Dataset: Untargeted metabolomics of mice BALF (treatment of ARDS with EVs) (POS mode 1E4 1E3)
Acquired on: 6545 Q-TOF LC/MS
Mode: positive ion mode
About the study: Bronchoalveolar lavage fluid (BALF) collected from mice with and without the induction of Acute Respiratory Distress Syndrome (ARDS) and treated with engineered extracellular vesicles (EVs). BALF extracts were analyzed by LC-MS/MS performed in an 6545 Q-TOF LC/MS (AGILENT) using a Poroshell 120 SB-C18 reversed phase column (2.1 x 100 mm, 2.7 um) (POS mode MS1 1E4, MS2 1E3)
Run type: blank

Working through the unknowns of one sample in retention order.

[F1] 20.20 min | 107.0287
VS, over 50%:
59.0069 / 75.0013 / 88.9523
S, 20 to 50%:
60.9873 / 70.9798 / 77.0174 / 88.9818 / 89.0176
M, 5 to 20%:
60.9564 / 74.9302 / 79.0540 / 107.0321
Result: Precursor loses H2O to 89.0176, CH2O to 77.0174, CH4O to 75.0013, C2H6O to 60.9873.

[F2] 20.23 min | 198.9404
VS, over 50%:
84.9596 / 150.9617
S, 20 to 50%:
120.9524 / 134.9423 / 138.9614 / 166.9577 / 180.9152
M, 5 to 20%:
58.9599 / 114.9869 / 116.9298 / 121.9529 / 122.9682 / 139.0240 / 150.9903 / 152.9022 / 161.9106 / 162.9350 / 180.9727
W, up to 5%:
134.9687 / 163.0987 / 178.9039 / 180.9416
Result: Reads as inorganic or metal-containing ion.

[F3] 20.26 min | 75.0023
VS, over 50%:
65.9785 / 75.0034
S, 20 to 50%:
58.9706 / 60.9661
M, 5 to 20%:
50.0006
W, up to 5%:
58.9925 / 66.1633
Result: Reads as inorganic or metal-containing ion.

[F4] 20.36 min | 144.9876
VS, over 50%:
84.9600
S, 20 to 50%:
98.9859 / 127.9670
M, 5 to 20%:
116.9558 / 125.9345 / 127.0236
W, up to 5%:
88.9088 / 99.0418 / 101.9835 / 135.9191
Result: Reads as inorganic or metal-containing ion.

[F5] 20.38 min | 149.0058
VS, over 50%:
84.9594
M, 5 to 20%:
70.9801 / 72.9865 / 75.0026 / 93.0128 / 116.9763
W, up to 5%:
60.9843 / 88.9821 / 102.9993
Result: Reads as inorganic or metal-containing ion.

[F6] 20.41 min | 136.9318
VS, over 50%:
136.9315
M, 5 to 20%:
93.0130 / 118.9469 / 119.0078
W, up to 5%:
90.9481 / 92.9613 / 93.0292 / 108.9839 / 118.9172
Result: Reads as inorganic or metal-containing ion.

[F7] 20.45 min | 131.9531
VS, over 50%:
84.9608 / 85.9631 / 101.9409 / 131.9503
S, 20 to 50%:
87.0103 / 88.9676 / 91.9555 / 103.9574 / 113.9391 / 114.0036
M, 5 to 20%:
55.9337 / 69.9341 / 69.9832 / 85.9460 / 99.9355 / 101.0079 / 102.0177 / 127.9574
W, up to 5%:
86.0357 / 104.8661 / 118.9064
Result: Reads as inorganic or metal-containing ion.

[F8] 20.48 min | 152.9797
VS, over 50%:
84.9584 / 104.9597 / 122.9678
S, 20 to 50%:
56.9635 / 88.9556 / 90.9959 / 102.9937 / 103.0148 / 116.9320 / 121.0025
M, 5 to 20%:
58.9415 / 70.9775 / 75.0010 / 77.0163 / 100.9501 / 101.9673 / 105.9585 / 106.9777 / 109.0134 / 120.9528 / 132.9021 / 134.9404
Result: Reads as inorganic or metal-containing ion. This scan alone may not settle the call.
